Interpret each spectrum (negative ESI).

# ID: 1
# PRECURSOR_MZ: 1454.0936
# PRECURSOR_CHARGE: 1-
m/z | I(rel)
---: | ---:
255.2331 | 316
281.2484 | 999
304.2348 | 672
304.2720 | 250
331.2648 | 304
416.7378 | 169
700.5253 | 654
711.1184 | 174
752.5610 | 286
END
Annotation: Ion formula probably C82H155N2O14P2-. This ion alone may not settle the call. Retention 349 s. Collision energy 30.

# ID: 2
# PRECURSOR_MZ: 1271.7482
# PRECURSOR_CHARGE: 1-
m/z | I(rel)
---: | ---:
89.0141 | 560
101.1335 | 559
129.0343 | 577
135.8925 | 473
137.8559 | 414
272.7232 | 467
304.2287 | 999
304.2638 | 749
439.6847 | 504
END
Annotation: Ion formula probably C61H111N2O25-. This ion alone may not settle the call. Retention 262 s. Collision energy 30.
Annotated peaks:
- 101.1335 C7H17-
- 129.0343 C9H5O-
- 304.2287 C19H30NO2-
- 304.2638 C20H34NO-

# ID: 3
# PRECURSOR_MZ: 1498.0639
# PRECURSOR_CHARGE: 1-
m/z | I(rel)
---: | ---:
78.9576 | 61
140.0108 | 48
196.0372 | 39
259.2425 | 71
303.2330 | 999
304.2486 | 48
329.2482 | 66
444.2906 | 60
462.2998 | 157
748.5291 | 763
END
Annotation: Ion formula probably C86H151N2O14P2-. This ion alone may not settle the call. Retention 317 s. Collision energy 30.
Annotated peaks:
- 259.2425 C19H31-
- 303.2330 C20H31O2-
- 304.2486 C16H34NO4-
- 444.2906 C30H38NO2-

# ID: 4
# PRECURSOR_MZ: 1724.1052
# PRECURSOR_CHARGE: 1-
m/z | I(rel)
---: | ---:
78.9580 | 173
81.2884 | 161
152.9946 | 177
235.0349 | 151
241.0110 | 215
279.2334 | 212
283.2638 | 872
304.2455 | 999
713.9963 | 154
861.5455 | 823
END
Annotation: [2M-H]- of PI 36:2, C45H83O13P. This ion alone may not settle the call. Retention 270 s. Collision energy 30.
Annotated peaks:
- 241.0110 C6H10O8P-
- 279.2334 C18H31O2-
- 283.2638 C18H35O2-

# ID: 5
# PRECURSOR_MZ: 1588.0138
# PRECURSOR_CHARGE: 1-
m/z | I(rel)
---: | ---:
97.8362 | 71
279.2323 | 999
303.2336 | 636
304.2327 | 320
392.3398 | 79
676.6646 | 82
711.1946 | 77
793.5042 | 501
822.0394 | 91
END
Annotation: Ion formula probably C88H149O20P2-. This ion alone may not settle the call. Retention 215 s. Collision energy 30.
Annotated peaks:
- 279.2323 C18H31O2-
- 303.2336 C20H31O2-

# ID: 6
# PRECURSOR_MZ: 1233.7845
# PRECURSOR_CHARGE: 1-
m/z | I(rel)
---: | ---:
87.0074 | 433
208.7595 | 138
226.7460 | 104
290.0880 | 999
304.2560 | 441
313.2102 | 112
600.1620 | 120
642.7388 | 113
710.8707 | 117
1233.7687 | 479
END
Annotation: Ion formula probably C63H113N2O21-. This scan alone may not settle the call. Retention 284 s. Collision energy 30.

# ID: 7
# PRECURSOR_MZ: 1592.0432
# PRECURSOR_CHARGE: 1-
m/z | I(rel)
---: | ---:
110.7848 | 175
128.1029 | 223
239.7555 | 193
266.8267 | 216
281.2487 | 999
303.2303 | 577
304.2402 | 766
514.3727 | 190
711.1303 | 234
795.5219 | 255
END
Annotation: Ion formula probably C88H153O20P2-. This ion alone may not settle the call. Retention 231 s. Collision energy 30.

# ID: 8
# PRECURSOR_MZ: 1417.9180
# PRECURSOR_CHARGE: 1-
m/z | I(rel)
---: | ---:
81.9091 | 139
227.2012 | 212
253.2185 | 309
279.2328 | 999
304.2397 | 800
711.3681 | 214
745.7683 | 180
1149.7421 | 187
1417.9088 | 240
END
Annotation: Ion formula probably C79H135O17P2-. Retention 482 s. Collision energy 30.
Annotated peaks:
- 227.2012 C14H27O2-
- 279.2328 C18H31O2-
- 304.2397 C20H32O2-•
- 1417.9088 C79H135O17P2- precursor

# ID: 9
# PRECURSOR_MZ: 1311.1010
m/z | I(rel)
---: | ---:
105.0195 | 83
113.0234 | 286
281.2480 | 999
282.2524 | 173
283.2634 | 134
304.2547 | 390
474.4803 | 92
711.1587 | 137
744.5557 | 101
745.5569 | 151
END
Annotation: Unassigned. Retention 371 s. Collision energy 30.

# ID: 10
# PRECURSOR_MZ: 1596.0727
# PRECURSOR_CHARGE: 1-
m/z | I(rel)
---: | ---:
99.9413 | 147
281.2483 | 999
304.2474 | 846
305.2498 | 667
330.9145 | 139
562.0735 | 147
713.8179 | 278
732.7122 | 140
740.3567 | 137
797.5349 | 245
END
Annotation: Ion formula probably C88H157O20P2-. This ion alone may not settle the call. Retention 241 s. Collision energy 30.

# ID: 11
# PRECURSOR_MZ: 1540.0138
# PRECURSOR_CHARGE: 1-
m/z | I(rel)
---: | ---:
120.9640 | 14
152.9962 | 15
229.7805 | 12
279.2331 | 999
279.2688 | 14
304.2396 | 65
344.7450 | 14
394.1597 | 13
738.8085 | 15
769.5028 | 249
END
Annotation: Composition C84H149O20P2-; not identified further. Likely class: Glycerophospholipids. This ion alone may not settle the call. Retention 217 s. Collision energy 30.
Annotated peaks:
- 279.2331 C18H31O2-

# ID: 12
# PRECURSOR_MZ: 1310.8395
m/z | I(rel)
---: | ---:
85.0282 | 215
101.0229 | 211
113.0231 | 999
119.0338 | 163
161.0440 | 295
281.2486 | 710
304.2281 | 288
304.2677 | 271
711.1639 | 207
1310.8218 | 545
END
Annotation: Ion formula probably C66H121N2O23-. The selected precursor is its M+1 isotope peak. Retention 372 s. Collision energy 30.

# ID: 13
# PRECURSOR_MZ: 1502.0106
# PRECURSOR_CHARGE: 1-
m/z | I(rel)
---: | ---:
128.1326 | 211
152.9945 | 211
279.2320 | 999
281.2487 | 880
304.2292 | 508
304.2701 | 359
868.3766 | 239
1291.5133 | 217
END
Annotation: Ion formula probably C85H147O17P2-. Retention 553 s. Collision energy 30.
Annotated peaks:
- 279.2320 C18H31O2-
- 281.2487 C18H33O2-

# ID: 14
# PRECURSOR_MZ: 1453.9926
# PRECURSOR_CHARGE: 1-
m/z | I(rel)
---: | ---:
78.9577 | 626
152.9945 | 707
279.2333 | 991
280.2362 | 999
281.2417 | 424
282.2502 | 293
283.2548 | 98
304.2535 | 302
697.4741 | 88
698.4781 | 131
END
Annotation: Ion formula probably C84H143O15P2-. This ion alone may not settle the call. Retention 509 s. Collision energy 30.

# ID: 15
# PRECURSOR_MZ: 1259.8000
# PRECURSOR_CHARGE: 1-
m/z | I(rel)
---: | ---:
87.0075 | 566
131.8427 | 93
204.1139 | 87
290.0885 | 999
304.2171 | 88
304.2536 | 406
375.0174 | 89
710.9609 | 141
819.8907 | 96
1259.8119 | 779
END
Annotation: Ion formula probably C65H115N2O21-. Retention 288 s. Collision energy 30.

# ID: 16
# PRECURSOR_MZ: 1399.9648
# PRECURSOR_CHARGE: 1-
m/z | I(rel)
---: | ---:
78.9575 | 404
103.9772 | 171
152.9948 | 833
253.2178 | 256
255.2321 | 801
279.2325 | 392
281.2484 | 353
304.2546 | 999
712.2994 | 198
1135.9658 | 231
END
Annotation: Ion formula probably C77H141O17P2-. This scan alone may not settle the call. Retention 526 s. Collision energy 30.
Annotated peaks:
- 152.9948 C3H6O5P-
- 253.2178 C16H29O2-
- 255.2321 C16H31O2-
- 279.2325 C18H31O2-
- 281.2484 C18H33O2-

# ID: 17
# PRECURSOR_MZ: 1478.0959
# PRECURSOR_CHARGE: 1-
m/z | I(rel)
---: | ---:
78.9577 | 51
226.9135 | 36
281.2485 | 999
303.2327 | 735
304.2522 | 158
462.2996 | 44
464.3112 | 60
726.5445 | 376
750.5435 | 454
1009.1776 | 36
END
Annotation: Ion formula probably C84H155N2O14P2-. This ion alone may not settle the call. Retention 353 s. Collision energy 30.
Annotated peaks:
- 281.2485 C18H33O2-
- 303.2327 C20H31O2-

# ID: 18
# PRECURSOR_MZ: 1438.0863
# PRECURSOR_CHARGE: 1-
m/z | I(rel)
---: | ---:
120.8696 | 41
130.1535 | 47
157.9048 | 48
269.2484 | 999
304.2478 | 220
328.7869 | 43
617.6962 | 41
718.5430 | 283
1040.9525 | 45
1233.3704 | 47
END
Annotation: Probably PE 34:0, C39H78NO8P, as [2M-H]-. This ion alone may not settle the call. Retention 365 s. Collision energy 30.
Annotated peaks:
- 269.2484 C17H33O2-
- 304.2478 C16H34NO4-
- 1040.9525 C67H127NO4P-

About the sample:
Source: Homo sapiens
MS platform: Thermo Q Exactive HF hybrid Orbitrap
Sample: material: iPSC-derived cardiomyocytes; treatment: fatty acid supplementation; method: reversed phase C18, negative mode; mass range: highmz; genotype: wild type; time: 12 days
Data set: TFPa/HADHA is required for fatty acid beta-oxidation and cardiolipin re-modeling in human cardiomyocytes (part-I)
